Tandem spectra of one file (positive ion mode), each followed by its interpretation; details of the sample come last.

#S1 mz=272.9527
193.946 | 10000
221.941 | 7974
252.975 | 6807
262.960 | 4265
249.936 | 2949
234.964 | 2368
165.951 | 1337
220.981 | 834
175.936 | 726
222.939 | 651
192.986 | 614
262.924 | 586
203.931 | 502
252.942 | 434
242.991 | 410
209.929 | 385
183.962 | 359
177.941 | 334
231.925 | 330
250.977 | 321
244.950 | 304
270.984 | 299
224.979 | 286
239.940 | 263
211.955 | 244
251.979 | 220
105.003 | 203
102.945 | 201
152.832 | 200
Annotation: Likely inorganic or metal-containing ion. (p = 0.80). Observed at 88 s.

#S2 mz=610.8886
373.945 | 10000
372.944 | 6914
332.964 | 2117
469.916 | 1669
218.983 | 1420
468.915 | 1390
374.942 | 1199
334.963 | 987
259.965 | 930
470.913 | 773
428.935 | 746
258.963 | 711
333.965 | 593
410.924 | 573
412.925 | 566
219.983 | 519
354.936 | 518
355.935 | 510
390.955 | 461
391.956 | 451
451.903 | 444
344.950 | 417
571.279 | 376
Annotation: Likely inorganic or metal-containing ion. (p = 0.80). Observed at 88 s.

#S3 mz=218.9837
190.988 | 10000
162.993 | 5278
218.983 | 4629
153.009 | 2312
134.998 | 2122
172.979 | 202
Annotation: Likely calcium adduct ion: CaC8H5NO4+. (p = 0.87). Observed at 88 s.

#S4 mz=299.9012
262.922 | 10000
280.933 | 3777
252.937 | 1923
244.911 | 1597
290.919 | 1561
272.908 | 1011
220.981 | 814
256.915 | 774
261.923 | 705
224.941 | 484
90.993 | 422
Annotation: Likely inorganic or metal-containing ion. (p = 0.80). Observed at 88 s.

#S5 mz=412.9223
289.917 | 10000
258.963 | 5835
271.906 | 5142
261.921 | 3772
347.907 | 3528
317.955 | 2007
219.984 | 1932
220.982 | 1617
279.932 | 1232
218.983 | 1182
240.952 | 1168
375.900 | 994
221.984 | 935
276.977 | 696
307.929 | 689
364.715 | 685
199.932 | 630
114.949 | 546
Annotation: Likely inorganic or metal-containing ion. (p = 0.80). Observed at 89 s.

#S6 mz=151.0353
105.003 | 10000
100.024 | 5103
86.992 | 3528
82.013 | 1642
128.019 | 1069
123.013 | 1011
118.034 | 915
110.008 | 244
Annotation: Likely magnesium adduct ion: MgC5H7N2O2+. (p = 0.59). Observed at 89 s.

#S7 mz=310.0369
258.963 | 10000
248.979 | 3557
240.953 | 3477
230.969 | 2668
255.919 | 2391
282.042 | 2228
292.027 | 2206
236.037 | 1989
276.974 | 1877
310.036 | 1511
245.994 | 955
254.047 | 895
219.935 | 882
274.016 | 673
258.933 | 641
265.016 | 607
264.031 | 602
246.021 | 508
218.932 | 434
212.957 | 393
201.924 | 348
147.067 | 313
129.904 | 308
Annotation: Likely inorganic or metal-containing ion. (p = 0.80). Observed at 91 s.

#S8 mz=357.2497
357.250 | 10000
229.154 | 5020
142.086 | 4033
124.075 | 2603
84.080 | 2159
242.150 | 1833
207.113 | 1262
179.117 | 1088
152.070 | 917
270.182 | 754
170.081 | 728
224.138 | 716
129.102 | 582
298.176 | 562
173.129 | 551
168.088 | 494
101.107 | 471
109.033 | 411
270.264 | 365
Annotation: Precursor loses C3H9N to 298.176. Tentative formulas, best first: C17H33N4O4+, score 0.64. Top candidate: [M+H]+ of C17H32N4O4. If C17H33N4O4+: fragment formulas: 242.150 C11H20N3O3+, 229.154 C11H21N2O3+, 224.138 C11H18N3O2+, 179.117 C10H15N2O+, 170.081 C8H12NO3+, 152.070 C8H10NO2+, 142.086 C7H12NO2+, 129.102 C6H13N2O+, 124.075 C7H10NO+, 101.107 C5H13N2+, 84.080 C5H10N+. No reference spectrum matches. Observed at 91 s.

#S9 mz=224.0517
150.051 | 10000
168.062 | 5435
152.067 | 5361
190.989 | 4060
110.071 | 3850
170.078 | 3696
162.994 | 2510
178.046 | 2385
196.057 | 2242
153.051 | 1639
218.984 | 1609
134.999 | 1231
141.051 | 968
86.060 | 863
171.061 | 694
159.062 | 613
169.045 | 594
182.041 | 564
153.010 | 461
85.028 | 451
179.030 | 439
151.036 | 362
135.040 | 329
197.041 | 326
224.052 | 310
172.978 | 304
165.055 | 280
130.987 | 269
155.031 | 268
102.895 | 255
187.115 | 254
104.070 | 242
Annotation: Precursor loses CO to 196.057, CH2O2 to 178.046, C2H2O3 to 150.051. Low-mass fragments fit 86.060 C4H8NO+. Formula: undetermined. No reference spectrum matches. Observed at 92 s.

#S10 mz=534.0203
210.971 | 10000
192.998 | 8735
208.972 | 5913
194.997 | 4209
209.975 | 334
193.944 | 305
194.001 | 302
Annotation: Likely inorganic or metal-containing ion. (p = 0.80). Observed at 99 s.

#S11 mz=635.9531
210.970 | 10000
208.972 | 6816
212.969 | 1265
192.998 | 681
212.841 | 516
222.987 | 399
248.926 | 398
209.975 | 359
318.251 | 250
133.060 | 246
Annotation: Likely inorganic or metal-containing ion. (p = 0.80). Observed at 99 s.

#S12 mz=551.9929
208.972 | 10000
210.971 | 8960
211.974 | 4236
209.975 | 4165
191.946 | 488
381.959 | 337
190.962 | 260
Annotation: Likely inorganic or metal-containing ion. (p = 0.80). Observed at 100 s.

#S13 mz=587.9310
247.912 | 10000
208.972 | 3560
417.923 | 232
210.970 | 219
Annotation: Likely inorganic or metal-containing ion. (p = 0.80). Observed at 100 s.

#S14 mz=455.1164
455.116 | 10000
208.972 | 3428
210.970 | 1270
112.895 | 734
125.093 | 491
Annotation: Best ion formula, uncertain: C18H24NaO12+. This scan alone may not settle the call. Observed at 101 s.

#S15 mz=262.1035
84.044 | 10000 C4H6NO+
87.055 | 8511 C3H7N2O+
133.060 | 4697 C4H9N2O3+
130.049 | 3157 C5H8NO3+
182.044 | 3140 C8H8NO4+ (loss of CH8N2O2)
116.034 | 2496 C4H6NO3+
88.039 | 1807 C3H6NO2+
154.049 | 1521 C7H8NO3+
136.039 | 718 C7H6NO2+
156.065 | 566 C7H10NO3+
102.054 | 492 C4H8NO2+
129.065 | 443 C5H9N2O2+
200.055 | 332
181.060 | 324
199.071 | 318
140.034 | 279
135.055 | 217
99.007 | 213
228.049 | 211
Annotation: [M+H]+ of C9H15N3O6; best candidate, uncertain: gamma-Glutamylasparagine, NC(=O)CC(NC(=O)CCC(N)C(=O)O)C(=O)O. Likely class: Carboxylic acids and derivatives. (p = 0.69). Observed at 102 s.
Structure candidates for C9H15N3O6 [M+H]+, most likely first: gamma-Glutamylasparagine, NC(=O)CC(NC(=O)CCC(N)C(=O)O)C(=O)O: 0.69; glu-asn, NC(=O)CC(NC(=O)C(N)CCC(=O)O)C(=O)O: 0.03; none of these: 0.28

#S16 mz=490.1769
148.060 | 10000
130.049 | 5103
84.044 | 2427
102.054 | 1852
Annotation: Likely magnesium adduct ion: MgC17H30N4O11+. (p = 0.56). Observed at 104 s.

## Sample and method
Organism or sample type: Sorghum bicolor
Mass spectrometer: Orbitrap Fusion
Study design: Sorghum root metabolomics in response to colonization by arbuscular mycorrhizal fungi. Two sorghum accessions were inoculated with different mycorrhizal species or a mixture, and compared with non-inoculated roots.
This injection: strain: accession PI56; method: HSS T3 reversed-phase LC, positive ESI, Orbitrap Fusion; material: root
Data set: Sorghum Root Metabolomics
